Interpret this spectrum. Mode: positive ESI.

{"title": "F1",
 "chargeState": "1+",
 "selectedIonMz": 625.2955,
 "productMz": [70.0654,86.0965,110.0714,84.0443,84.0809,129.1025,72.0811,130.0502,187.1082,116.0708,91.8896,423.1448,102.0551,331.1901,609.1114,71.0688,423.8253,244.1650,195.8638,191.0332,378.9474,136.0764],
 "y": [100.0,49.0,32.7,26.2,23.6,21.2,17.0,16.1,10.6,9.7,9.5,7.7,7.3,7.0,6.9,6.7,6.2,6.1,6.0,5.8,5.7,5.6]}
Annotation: [M+Na]+ of C29H42N6O8; probably CC(C)C(N)C(=O)N1CCCC1C(=O)NC(Cc1ccc(O)cc1)C(=O)N1CCCC1C(=O)NC(CCC(N)=O)C(=O)O or a near isomer. This ion alone may not settle the call. RT = 2.2 min

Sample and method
Mass spectrometer: Q Exactive
Run type: blank
Study: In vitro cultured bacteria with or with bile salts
